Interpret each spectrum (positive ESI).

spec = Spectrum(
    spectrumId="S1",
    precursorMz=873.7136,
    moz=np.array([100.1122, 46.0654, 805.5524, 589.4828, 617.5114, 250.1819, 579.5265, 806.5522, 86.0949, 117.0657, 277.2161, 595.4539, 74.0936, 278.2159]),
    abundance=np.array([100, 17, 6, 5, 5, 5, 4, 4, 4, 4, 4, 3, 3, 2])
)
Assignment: Low-mass fragments fit 100.1122 C6H14N+, 46.0654 C2H8N+. Formula: undetermined. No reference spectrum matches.

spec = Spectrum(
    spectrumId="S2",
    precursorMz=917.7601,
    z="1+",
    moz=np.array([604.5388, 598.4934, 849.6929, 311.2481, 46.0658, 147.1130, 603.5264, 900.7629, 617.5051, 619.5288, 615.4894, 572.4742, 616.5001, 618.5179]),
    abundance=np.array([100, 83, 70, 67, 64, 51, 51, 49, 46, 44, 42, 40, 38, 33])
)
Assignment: Precursor loses C5H8 to 849.6929. Low-mass fragments fit 46.0658 C2H8N+. Formula: undetermined. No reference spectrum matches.

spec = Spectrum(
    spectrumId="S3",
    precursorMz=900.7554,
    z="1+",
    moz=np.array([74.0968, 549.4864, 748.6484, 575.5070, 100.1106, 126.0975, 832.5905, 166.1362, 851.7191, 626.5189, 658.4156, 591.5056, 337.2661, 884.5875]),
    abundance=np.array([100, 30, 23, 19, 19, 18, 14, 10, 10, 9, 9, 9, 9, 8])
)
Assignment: Low-mass fragments fit 100.1106 C6H14N+, 74.0968 C4H12N+. Formula: undetermined. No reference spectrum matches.

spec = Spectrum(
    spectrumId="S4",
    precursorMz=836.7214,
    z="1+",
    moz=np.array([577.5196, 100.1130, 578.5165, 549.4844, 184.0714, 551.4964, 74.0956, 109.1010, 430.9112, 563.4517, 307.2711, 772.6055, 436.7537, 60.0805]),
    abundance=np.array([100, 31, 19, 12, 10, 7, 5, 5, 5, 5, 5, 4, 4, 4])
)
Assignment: Low-mass fragments fit 109.1010 C8H13+, 100.1130 C6H14N+, 74.0956 C4H12N+. Formula: undetermined. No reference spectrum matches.

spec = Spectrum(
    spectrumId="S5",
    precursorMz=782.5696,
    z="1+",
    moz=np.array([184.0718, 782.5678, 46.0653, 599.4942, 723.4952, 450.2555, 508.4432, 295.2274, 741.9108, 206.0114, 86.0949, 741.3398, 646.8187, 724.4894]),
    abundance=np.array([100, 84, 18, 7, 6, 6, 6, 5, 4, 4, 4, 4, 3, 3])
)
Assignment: A weak lead: PC 36:4, C44H80NO8P, [M+H]+. (p = 0.64).
Peak assignments: 46.0653: C2H8N+; 184.0718: C5H15NO4P+; 295.2274: C18H31O3+; 723.4952: C41H72O8P+ loss of C3H9N; 782.5678: C44H81NO8P+ (precursor)

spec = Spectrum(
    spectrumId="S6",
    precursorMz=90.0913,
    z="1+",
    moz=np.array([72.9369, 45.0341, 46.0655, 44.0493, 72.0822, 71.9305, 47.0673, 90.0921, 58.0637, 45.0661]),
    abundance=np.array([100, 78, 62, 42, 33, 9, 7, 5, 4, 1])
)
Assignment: Likely formula C4H11NO ([M+H]+, ion C4H12NO+). (p = 0.98).
Chance of each structure for C4H11NO [M+H]+: 2-(ethylamino)ethanol, CCNCCO (0.34); Dimethylethanolamine, CN(C)CCO (0.19); other (0.47)
Peak assignments: 44.0493: C2H6N+ loss of C2H6O; 45.0341: C2H5O+ loss of C2H7N; 46.0655: C2H8N+ loss of C2H4O; 90.0921: C4H12NO+ (precursor)

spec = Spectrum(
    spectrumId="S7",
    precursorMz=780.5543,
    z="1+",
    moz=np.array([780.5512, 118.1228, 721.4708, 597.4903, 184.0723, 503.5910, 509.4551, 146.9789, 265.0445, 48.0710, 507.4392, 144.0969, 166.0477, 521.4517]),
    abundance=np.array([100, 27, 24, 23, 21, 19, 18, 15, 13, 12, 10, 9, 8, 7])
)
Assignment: A weak lead: PC 36:5, C44H78NO8P, [M+H]+. (p = 0.52).
Peak assignments: 118.1228: C6H16NO+; 184.0723: C5H15NO4P+; 265.0445: C9H14O7P+; 507.4392: C32H59O4+; 509.4551: C32H61O4+; 521.4517: C33H61O4+; 780.5512: C44H79NO8P+ (precursor)

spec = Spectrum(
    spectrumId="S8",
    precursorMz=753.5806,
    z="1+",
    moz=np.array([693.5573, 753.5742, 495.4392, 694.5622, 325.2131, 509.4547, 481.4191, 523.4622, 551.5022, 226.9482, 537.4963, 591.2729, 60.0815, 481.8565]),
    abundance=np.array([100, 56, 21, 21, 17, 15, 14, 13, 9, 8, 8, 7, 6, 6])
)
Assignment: Precursor loses C2H4O2 to 693.5573. Low-mass fragments fit 60.0815 C3H10N+. Formula: undetermined. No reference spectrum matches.

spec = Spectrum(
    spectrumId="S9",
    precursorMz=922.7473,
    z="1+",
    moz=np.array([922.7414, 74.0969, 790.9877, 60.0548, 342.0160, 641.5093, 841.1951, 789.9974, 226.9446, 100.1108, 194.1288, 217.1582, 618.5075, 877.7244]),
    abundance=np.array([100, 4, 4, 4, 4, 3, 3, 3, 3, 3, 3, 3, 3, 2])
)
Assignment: Precursor loses CH3NO to 877.7244. Low-mass fragments fit 100.1108 C6H14N+, 74.0969 C4H12N+. Formula: undetermined. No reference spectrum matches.

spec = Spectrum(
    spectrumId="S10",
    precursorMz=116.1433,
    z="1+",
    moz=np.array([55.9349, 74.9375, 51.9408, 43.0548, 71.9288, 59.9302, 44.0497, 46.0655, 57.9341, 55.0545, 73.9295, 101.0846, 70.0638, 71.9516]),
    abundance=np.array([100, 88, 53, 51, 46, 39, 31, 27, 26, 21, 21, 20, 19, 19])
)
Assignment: Likely formula C7H17N ([M+H]+, ion C7H18N+). Some main peaks are unassigned, so the spectrum may be mixed.

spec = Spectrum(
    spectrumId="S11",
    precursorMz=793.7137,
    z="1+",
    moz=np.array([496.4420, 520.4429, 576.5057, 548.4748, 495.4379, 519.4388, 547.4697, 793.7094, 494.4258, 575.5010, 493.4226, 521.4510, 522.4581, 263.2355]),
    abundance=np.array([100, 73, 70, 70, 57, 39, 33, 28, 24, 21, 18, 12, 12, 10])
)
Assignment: Formula: undetermined. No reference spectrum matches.

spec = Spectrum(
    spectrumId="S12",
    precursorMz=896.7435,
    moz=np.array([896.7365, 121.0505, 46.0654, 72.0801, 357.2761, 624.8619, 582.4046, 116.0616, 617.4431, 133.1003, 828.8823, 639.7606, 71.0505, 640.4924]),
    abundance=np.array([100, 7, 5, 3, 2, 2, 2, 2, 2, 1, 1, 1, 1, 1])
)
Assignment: Low-mass fragments fit 72.0801 C4H10N+, 46.0654 C2H8N+. Formula: undetermined. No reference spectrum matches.

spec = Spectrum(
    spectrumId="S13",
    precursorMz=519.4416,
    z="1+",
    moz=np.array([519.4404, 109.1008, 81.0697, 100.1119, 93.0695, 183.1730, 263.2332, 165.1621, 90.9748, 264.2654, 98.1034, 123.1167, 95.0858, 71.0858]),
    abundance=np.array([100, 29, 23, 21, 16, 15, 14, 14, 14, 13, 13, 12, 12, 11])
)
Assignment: Low-mass fragments fit 123.1167 C9H15+, 109.1008 C8H13+, 100.1119 C6H14N+, 95.0858 C7H11+, 93.0695 C7H9+, 81.0697 C6H9+, 71.0858 C5H11+. Formula: undetermined. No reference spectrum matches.

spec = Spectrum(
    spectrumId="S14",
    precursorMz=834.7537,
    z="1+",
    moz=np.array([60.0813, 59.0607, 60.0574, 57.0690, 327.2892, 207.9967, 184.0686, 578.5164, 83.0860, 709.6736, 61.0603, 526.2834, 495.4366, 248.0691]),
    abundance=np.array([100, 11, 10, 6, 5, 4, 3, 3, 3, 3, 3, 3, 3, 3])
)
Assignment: Low-mass fragments fit 60.0813 C3H10N+, 59.0607 C2H7N2+, 57.0690 C4H9+. Formula: undetermined. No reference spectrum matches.

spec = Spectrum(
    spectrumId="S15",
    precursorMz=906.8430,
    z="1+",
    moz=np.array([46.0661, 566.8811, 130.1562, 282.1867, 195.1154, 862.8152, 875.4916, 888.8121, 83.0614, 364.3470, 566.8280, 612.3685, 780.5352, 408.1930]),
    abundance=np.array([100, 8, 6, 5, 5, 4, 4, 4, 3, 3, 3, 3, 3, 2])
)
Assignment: Ion formula probably C57H112NO6+. (p = 0.57).
Peak assignments: 195.1154: C15H15+; 282.1867: C19H24NO+

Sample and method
Organism: Homo sapiens
Instrument: 6545 Q-TOF LC/MS
Study: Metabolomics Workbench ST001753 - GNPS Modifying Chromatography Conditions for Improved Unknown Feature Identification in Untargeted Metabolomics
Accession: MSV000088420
